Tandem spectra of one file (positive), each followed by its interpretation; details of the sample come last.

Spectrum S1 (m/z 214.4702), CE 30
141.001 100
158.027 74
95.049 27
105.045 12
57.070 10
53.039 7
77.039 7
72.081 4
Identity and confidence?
No confident match or formula. The spectrum may be mixed. Retention time: 558 s.

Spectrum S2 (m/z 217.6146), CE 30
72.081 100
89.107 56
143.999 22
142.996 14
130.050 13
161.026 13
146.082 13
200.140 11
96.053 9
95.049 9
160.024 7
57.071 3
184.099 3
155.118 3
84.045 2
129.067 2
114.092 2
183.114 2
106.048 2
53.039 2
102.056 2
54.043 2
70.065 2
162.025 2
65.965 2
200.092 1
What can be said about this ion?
Unknown. Retention time: 565 s.

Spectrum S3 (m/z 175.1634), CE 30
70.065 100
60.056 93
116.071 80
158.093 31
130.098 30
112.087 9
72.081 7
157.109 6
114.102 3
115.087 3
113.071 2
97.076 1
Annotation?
Unassigned. The spectrum may be mixed. Retention time: 565 s.

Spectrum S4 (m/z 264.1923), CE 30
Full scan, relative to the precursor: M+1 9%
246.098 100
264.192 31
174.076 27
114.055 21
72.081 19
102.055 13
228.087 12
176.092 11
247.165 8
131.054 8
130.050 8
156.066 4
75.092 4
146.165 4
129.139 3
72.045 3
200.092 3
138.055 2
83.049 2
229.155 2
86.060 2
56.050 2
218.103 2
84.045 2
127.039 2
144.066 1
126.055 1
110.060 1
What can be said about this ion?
Tentative composition C11H26N3O4+. Another ion of the same compound would help confirm this. Much of the strong signal is not assigned to this ion. Retention time: 576 s.

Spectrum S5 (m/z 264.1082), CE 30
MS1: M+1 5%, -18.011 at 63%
246.098 100 C10H16NO6+ loss of H2O
174.076 32 C7H12NO4+ loss of C3H6O3
114.055 24 C5H8NO2+ loss of C5H10O5
102.055 18 C4H8NO2+ loss of C6H10O5
228.087 14 C10H14NO5+ loss of 2 H2O
131.054 13
130.050 12 C5H8NO3+ loss of C5H10O4
156.066 5 C7H10NO3+ loss of C3H8O4
264.112 4
200.092 4
72.045 3
72.081 3
83.049 3
56.050 3
138.055 3
84.044 3
110.060 2
218.103 2
86.060 2
180.066 2
127.039 2
176.092 2
126.055 2
144.066 1
247.165 1
146.165 1
99.044 1
143.034 1
Identity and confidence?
Likely formula C10H17NO7 ([M+H]+, ion C10H18NO7+). Retention time: 578 s.
Structure candidates for C10H17NO7 [M+H]+, most likely first: O=C(O)C1CCN1CC1(O)OC(CO)C(O)C1O (in silico): 8%; O=C(O)C1CCN1CC1(O)OCC(O)C(O)C1O (in silico): 3%; none of these: 89%

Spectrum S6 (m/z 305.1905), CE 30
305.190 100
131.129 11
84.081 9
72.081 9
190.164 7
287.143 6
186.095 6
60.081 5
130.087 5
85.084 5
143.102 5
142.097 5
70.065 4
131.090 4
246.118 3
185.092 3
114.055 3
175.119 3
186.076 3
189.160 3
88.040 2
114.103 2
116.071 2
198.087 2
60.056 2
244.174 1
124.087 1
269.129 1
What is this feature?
Tentative composition C13H26N3O5+. What was isolated is the M+1 isotope of that ion. Retention time: 579 s.

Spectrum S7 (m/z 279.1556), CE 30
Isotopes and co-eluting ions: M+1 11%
279.155 100 C11H23N2O6+ precursor
130.086 73 C6H12NO2+ loss of C5H11NO4
84.081 68 C5H10N+ loss of C6H13NO6
261.145 48 C11H21N2O5+ loss of H2O
180.102 41 C10H14NO2+ loss of CH9NO4
128.071 37 C6H10NO2+ loss of C5H13NO4
243.134 34 C11H19N2O4+ loss of 2 H2O
225.124 30 C11H17N2O3+ loss of 3 H2O
213.124 23 C10H17N2O3+ loss of CH6O3
81.034 21 C5H5O+ loss of C6H18N2O5
116.071 20 C5H10NO2+ loss of C6H13NO4
243.098 13
130.050 13 C5H8NO3+ loss of C6H15NO3
208.061 11
70.065 11 C4H8N+
225.086 9
147.113 9 C6H15N2O2+ loss of C5H8O4
98.060 7 C5H8NO+ loss of C6H15NO5
97.028 7 C5H5O2+ loss of C6H18N2O4
261.112 5
179.082 3 C9H11N2O2+ loss of C2H12O4
134.097 3 C9H12N+ loss of C2H11NO6
226.071 3
216.087 3 C9H14NO5+ loss of C2H9NO
180.065 3 C9H10NO3+ loss of C2H13NO3
161.106 3
114.055 3 C5H8NO2+ loss of C6H15NO4
217.082 3
Identity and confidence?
[M+H]+ of C11H22N2O6; a weak lead is NC(CCCCNCC(=O)C(O)C(O)CO)C(=O)O or something close to it. Retention time: 589 s.
Structure candidates for C11H22N2O6 [M+H]+, most likely first: NC(CCCCNCC(=O)C(O)C(O)CO)C(=O)O: 37%; NC(CCCCNCC1(O)OCC(O)C1O)C(=O)O: 5%; none of these: 58%

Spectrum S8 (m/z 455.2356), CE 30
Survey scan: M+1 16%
455.235 100 C17H35N4O10+ precursor
173.140 34 C7H17N4O+
114.103 31 C5H12N3+
419.214 22 C17H31N4O8+ loss of 2 H2O
70.065 18 C4H8N+
131.129 17 C5H15N4+
112.087 8 C5H10N3+
234.134 7 C10H20NO5+
216.123 7 C10H18NO4+
60.056 7
378.175 6 C16H28NO9+ loss of CH7N3O
72.081 5 C4H10N+
257.161 5 C11H21N4O3+ loss of C6H14O7
114.092 5 C6H12NO+
437.225 5 C17H33N4O9+ loss of H2O
143.129 3 C6H15N4+
198.113 3 C10H16NO3+
360.165 2 C16H26NO8+ loss of CH9N3O2
84.081 2 C5H10N+
240.135 2 C11H18N3O3+
396.187 2 C16H30NO10+ loss of CH5N3
85.028 1 C4H5O2+
239.151 1 C11H19N4O2+
293.184 1
97.076 1 C5H9N2+
156.113 1
222.124 1
127.039 1
Identity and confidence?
Likely formula C17H34N4O10 ([M+H]+, ion C17H35N4O10+). Retention time: 601 s.

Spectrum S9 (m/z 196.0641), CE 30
196.065 100 C6H14NO4S+ precursor
84.045 24 C4H6NO+ loss of C2H8O3S
81.070 18 C6H9+ loss of H5NO4S
Which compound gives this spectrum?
Likely formula C6H13NO4S ([M+H]+, ion C6H14NO4S+). The spectrum may be mixed. Retention time: 702 s.
Structure candidates for C6H13NO4S [M+H]+, most likely first: MES, O=S(=O)(O)CCN1CCOCC1: 14%; (cyclohexylamino) hydrogen sulfate, O=S(=O)(O)ONC1CCCCC1: 3%; none of these: 83%

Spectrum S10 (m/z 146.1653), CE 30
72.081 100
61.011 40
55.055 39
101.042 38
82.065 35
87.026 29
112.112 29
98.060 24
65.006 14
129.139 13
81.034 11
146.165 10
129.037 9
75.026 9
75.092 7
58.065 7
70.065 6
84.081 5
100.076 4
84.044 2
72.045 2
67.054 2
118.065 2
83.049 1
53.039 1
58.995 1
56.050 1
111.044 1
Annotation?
Tentatively spermidine, NCCCCNCCCN (C7H19N3, [M+H]+). Much of the strong signal is not assigned to this ion. The spectrum may be mixed. Retention time: 720 s.

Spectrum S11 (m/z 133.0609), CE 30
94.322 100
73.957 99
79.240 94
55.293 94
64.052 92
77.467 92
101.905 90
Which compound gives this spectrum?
Tentative composition C4H9N2O3+. Much of the strong signal is not assigned to this ion. Retention time: 874 s.

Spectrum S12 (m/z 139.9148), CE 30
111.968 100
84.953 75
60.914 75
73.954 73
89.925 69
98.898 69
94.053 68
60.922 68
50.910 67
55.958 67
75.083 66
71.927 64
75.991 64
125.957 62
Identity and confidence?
Likely inorganic or metal-containing ion. Retention time: 887 s.

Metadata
Sample origin: Arabidopsis thaliana
Acquired on: Thermo Q Exactive HF hybrid Orbitrap
This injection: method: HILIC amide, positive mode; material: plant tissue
Dataset: Arabidopsis Nit1 knockout metabolomics
Accession: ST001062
